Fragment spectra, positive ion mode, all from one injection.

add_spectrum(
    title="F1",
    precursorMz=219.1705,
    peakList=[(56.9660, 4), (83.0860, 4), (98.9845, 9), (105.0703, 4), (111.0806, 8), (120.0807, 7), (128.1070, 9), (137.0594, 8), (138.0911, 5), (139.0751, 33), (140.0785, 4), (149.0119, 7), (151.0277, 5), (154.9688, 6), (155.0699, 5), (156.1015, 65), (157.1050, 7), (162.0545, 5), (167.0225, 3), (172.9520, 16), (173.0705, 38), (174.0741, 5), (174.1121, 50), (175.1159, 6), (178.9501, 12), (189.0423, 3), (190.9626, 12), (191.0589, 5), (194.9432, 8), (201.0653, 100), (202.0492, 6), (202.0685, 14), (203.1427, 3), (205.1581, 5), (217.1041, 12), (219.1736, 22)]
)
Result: By mass alone: 128.1070 C7H14NO+, 111.0806 C7H11O+. Formula: undetermined. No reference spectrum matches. Retention 9.2 min.

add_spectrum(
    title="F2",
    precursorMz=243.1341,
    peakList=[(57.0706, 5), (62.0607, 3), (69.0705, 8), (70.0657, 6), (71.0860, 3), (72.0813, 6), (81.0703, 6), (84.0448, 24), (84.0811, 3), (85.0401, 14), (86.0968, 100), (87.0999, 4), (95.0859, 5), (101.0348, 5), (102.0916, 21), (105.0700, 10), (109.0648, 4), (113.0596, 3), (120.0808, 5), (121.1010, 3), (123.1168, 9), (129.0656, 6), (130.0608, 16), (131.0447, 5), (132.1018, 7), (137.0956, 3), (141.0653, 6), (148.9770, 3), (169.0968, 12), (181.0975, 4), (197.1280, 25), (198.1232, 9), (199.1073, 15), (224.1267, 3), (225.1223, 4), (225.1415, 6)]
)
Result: By mass alone: 123.1168 C9H15+, 105.0700 C8H9+, 102.0916 C5H12NO+, 86.0968 C5H12N+, 85.0401 C3H5N2O+, 84.0448 C4H6NO+, 72.0813 C4H10N+, 69.0705 C5H9+. Formula: undetermined. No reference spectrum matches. Retention 9.3 min.

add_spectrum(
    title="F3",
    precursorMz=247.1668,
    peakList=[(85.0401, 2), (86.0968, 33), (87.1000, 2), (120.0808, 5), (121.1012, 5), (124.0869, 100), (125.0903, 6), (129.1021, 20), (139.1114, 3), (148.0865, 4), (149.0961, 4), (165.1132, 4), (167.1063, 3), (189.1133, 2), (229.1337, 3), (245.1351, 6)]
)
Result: Possibly a dimer of the ion at 124.0869. By mass alone: 124.0869 C6H10N3+, 86.0968 C5H12N+. Formula: undetermined. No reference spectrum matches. Retention 9.2 min.

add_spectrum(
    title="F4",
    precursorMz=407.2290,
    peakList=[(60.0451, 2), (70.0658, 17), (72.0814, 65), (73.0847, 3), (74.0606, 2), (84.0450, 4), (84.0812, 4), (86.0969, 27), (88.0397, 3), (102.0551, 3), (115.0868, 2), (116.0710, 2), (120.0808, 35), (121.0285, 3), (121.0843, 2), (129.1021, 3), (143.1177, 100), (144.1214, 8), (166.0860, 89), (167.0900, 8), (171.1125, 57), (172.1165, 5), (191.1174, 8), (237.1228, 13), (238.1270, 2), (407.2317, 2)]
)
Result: By mass alone: 120.0808 C8H10N+, 86.0969 C5H12N+, 72.0814 C4H10N+, 70.0658 C4H8N+. Formula: undetermined. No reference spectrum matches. Retention 9.4 min.

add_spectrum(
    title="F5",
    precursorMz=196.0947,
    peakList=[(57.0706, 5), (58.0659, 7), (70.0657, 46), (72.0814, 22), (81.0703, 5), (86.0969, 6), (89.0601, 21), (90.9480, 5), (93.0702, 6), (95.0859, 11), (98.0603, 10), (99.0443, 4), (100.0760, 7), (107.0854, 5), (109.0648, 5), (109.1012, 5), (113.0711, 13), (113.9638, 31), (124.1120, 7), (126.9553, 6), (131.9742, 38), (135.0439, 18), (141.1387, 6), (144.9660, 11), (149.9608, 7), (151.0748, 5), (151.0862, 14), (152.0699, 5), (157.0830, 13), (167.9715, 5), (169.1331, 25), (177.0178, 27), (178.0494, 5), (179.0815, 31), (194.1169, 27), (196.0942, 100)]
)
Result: By mass alone: 124.1120 C8H14N+, 100.0760 C5H10NO+, 98.0603 C5H8NO+, 95.0859 C7H11+, 89.0601 C4H9O2+, 72.0814 C4H10N+, 70.0657 C4H8N+, 58.0659 C3H8N+. Formula: undetermined. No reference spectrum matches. Retention 9.2 min.

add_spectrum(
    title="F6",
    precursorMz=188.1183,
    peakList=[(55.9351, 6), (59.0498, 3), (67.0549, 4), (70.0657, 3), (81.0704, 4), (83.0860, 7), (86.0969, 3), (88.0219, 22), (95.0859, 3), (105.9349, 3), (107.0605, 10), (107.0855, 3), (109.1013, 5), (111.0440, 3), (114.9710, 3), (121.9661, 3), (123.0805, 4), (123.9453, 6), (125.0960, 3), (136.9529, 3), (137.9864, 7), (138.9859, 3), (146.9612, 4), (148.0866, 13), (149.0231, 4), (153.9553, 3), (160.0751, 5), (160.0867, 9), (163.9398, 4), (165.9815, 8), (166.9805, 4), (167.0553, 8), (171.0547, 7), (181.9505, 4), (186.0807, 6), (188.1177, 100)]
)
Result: By mass alone: 125.0960 C8H13O+, 123.0805 C8H11O+, 109.1013 C8H13+, 107.0855 C8H11+, 107.0605 C6H7N2+, 81.0704 C6H9+, 70.0657 C4H8N+, 67.0549 C5H7+. Formula: undetermined. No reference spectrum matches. Retention 9.4 min.

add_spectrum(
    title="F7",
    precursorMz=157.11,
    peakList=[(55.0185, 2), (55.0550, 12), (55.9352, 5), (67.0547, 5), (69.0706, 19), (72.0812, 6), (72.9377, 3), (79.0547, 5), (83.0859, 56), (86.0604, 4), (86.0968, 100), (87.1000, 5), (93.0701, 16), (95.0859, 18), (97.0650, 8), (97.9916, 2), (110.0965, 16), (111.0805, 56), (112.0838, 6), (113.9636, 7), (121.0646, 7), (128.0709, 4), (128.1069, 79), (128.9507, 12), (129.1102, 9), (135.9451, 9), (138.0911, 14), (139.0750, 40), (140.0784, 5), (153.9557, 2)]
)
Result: By mass alone: 111.0805 C7H11O+, 110.0965 C7H12N+, 97.0650 C6H9O+, 95.0859 C7H11+, 86.0968 C5H12N+, 83.0859 C6H11+, 72.0812 C4H10N+. Formula: undetermined. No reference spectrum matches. Retention 9.2 min.

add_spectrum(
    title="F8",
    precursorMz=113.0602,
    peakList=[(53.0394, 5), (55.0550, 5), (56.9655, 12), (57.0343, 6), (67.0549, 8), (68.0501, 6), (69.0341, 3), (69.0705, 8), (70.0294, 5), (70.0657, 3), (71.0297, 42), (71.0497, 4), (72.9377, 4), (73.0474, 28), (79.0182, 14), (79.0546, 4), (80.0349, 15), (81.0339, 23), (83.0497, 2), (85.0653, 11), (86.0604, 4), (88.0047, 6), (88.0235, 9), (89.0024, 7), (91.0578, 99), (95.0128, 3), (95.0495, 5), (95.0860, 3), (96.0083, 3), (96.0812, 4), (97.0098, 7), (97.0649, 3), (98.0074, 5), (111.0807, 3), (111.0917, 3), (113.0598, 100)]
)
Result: By mass alone: 95.0495 C6H7O+, 85.0653 C5H9O+, 81.0339 C5H5O+, 70.0294 C3H4NO+, 69.0705 C5H9+, 68.0501 C4H6N+, 67.0549 C5H7+. Formula: undetermined. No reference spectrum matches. Retention 9.3 min.

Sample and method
Organism: Nostoc punctiforme
MS platform: Q Exactive
Preparation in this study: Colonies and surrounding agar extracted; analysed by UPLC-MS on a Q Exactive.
Run details: genotype: pks2 knockout; medium: BG110 agar (no nitrogen); extract: colony and surrounding agar; strain: ATCC 29133 (PCC 73102)
Data set: Nostoc punctiforme ATCC 29133
Accession: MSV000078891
